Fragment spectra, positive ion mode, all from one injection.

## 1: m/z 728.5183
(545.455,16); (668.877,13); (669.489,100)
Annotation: Ion formula C38H76NNaO8P+; adduct and structure open. This scan alone may not settle the call. Observed at 1086 s.

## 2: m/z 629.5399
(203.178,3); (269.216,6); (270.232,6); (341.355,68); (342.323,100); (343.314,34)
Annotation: Ion formula probably C41H71O4+. The selected precursor is its M+2 isotope peak. Observed at 1025 s.

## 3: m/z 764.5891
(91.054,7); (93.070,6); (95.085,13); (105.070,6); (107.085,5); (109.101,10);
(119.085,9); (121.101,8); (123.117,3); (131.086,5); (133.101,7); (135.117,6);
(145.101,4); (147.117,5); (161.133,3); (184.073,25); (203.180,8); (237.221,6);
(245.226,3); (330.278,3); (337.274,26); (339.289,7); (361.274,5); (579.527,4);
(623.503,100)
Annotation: Fragments with one fitting formula: 147.117 C11H15+, 135.117 C10H15+, 133.101 C10H13+, 121.101 C9H13+, 119.085 C9H11+, 109.101 C8H13+, 105.070 C8H9+, 95.085 C7H11+, 93.070 C7H9+, 91.054 C7H7+. Observed at 1085 s.

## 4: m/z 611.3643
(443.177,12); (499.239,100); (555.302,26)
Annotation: Ion formula probably C40H52O3P+. Confidence 0.66. Observed at 981 s.
Possible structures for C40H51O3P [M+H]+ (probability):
- CC(C)(C)c1ccc(OP(Oc2ccc(-c3ccccc3)cc2)Oc2ccc(C(C)(C)C)cc2C(C)(C)C)c(C(C)(C)C)c1 (in silico), p=0.10
- other, p=0.90
Peak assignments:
- m/z 555.302 C36H44O3P+ loss of C4H8
- m/z 499.239 C32H36O3P+
- m/z 443.177 C28H28O3P+

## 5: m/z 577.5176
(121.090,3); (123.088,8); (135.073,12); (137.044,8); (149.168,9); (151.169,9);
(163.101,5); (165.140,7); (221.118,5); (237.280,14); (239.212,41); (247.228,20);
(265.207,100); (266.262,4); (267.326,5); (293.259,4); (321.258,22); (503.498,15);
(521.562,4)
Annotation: Ion formula C37H69O4+; adduct and structure open. This scan alone may not settle the call. Observed at 1014 s.

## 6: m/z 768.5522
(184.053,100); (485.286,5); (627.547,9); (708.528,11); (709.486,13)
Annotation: Ion formula probably C43H79NO8P+. Confidence 0.66. Observed at 1062 s.
Peak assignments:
- m/z 627.547 C38H76O4P+

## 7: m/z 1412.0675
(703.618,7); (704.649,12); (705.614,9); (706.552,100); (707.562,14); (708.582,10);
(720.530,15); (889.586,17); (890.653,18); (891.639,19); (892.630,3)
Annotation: Ion formula probably C76H153N2O16P2+. This ion alone may not settle the call. Some main peaks are unassigned, so the spectrum may be mixed. Observed at 1088 s.

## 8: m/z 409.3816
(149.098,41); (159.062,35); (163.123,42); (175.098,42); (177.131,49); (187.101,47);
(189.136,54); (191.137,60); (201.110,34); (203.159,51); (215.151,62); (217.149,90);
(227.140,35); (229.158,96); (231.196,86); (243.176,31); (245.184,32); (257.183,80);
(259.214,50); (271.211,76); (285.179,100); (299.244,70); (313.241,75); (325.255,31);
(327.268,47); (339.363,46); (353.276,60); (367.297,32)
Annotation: Ion formula probably C30H49+. This scan alone may not settle the call. Some main peaks are unassigned, so the spectrum may be mixed. Observed at 1151 s.

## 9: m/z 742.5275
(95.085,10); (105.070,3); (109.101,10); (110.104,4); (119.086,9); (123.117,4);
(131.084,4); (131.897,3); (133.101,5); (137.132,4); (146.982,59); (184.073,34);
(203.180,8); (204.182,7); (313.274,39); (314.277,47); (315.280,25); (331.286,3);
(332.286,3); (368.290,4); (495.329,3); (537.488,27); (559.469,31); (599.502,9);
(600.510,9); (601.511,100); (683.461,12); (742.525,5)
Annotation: Ion formula probably C41H75NO8P+. The selected precursor is its M+2 isotope peak. Confidence 0.80. Observed at 1144 s.

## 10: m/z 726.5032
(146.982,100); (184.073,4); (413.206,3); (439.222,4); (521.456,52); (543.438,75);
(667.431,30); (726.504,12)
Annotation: Ion C38H74NNaO8P+, likely [M+Na]+ of C38H74NO8P; structure open. Confidence 0.87. Observed at 967 s.
Peak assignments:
- m/z 726.504 precursor
- m/z 667.431 C35H65NaO8P+ loss of C3H9N
- m/z 543.438 C33H60NaO4+
- m/z 521.456 C33H61O4+
- m/z 439.222 C21H37NaO6P+
- m/z 146.982 C2H5NaO4P+

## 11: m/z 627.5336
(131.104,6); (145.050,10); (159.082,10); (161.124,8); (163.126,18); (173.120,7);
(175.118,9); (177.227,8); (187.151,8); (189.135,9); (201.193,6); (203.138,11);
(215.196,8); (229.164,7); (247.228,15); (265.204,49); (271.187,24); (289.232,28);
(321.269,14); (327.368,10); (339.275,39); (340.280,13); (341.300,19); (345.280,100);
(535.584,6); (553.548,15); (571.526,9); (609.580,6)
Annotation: Ion formula probably C41H71O4+. Some main peaks are unassigned, so the spectrum may be mixed. Observed at 966 s.

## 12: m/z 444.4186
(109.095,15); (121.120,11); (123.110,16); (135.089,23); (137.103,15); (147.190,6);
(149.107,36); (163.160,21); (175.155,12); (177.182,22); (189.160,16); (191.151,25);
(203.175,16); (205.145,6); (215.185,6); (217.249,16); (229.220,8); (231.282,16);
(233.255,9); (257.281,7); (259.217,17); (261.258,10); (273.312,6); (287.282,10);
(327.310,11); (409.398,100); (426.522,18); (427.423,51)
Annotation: Ion formula probably C30H54NO+. This scan alone may not settle the call. Some main peaks are unassigned, so the spectrum may be mixed. Observed at 1151 s.

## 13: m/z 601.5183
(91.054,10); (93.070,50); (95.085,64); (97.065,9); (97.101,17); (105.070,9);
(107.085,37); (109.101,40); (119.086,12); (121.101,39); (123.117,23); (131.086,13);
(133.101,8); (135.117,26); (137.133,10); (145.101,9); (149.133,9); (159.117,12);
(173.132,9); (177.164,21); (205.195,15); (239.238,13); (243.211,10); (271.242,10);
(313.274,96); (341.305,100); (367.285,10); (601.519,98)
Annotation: Ion formula probably C39H69O4+. Observed at 1000 s.
Peak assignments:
- m/z 601.519 precursor
- m/z 367.285 C22H39O4+
- m/z 341.305 C21H41O3+
- m/z 313.274 C19H37O3+
- m/z 271.242 C20H31+
- m/z 243.211 C18H27+
- m/z 239.238 C16H31O+
- m/z 205.195 C15H25+
- m/z 177.164 C13H21+
- m/z 173.132 C13H17+
- m/z 159.117 C12H15+
- m/z 149.133 C11H17+
- m/z 145.101 C11H13+
- m/z 137.133 C10H17+
- m/z 135.117 C10H15+
- m/z 133.101 C10H13+
- m/z 131.086 C10H11+
- m/z 123.117 C9H15+
- m/z 121.101 C9H13+
- m/z 119.086 C9H11+
- m/z 109.101 C8H13+
- m/z 107.085 C8H11+
- m/z 105.070 C8H9+
- m/z 97.101 C7H13+
- m/z 97.065 C6H9O+
- m/z 95.085 C7H11+
- m/z 93.070 C7H9+
- m/z 91.054 C7H7+

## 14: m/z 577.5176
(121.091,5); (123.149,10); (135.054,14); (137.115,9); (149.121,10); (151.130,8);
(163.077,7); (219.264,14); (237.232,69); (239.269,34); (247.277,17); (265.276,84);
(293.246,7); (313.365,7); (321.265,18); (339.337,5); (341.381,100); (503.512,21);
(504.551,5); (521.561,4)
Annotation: Ion formula probably C37H69O4+. This scan alone may not settle the call. Observed at 1039 s.

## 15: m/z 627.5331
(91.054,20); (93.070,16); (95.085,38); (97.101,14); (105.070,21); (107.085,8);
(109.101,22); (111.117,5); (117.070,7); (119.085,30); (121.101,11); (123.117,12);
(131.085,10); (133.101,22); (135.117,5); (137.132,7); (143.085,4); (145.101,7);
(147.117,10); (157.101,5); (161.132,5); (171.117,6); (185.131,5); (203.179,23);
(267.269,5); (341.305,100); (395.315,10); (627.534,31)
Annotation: Ion formula probably C41H71O4+. Observed at 1065 s.
Peak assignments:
- m/z 627.534 precursor
- m/z 395.315 C24H43O4+
- m/z 341.305 C21H41O3+
- m/z 267.269 C18H35O+
- m/z 203.179 C15H23+
- m/z 185.131 C14H17+
- m/z 171.117 C13H15+
- m/z 161.132 C12H17+
- m/z 157.101 C12H13+
- m/z 147.117 C11H15+
- m/z 145.101 C11H13+
- m/z 143.085 C11H11+
- m/z 137.132 C10H17+
- m/z 135.117 C10H15+
- m/z 133.101 C10H13+
- m/z 131.085 C10H11+
- m/z 123.117 C9H15+
- m/z 121.101 C9H13+
- m/z 119.085 C9H11+
- m/z 117.070 C9H9+
- m/z 111.117 C8H15+
- m/z 109.101 C8H13+
- m/z 107.085 C8H11+
- m/z 105.070 C8H9+
- m/z 97.101 C7H13+
- m/z 95.085 C7H11+
- m/z 93.070 C7H9+
- m/z 91.054 C7H7+

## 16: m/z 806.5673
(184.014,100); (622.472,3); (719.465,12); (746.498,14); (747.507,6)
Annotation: Ion formula C46H81NO8P+; adduct and structure open. Likely class: Glycerophospholipids. This scan alone may not settle the call. Confidence 0.93. Observed at 1073 s.
Peak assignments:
- m/z 719.465 C41H68O8P+ loss of C5H13N

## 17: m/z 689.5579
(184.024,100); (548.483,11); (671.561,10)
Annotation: Ion formula probably C38H78N2O6P+. This scan alone may not settle the call. Observed at 1020 s.

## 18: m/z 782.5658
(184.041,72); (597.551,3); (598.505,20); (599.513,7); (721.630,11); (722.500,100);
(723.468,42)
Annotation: Ion formula probably C44H81NO8P+. This scan alone may not settle the call. Some main peaks are unassigned, so the spectrum may be mixed. Observed at 1137 s.

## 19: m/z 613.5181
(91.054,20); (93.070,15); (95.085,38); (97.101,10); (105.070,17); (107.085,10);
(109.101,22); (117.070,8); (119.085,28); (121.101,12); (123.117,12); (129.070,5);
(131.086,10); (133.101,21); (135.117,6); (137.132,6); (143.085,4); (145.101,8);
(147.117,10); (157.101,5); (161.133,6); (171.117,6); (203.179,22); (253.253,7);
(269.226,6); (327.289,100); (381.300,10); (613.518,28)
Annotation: Ion formula probably C40H69O4+. Observed at 961 s.
Peak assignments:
- m/z 613.518 precursor
- m/z 381.300 C23H41O4+
- m/z 327.289 C20H39O3+
- m/z 269.226 C20H29+
- m/z 253.253 C17H33O+
- m/z 203.179 C15H23+
- m/z 171.117 C13H15+
- m/z 161.133 C12H17+
- m/z 157.101 C12H13+
- m/z 147.117 C11H15+
- m/z 145.101 C11H13+
- m/z 143.085 C11H11+
- m/z 137.132 C10H17+
- m/z 135.117 C10H15+
- m/z 133.101 C10H13+
- m/z 131.086 C10H11+
- m/z 129.070 C10H9+
- m/z 123.117 C9H15+
- m/z 121.101 C9H13+
- m/z 119.085 C9H11+
- m/z 117.070 C9H9+
- m/z 109.101 C8H13+
- m/z 107.085 C8H11+
- m/z 105.070 C8H9+
- m/z 97.101 C7H13+
- m/z 95.085 C7H11+
- m/z 93.070 C7H9+
- m/z 91.054 C7H7+

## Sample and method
Organism: Homo sapiens
Instrument: LTQ Orbitrap Velos
This injection: material: cultured cells (lipid extract); strain: Huh7 cell line; method: positive ion mode lipidomics, LC-MS/MS; time: 24 h post infection; treatment: Zika virus infection
Data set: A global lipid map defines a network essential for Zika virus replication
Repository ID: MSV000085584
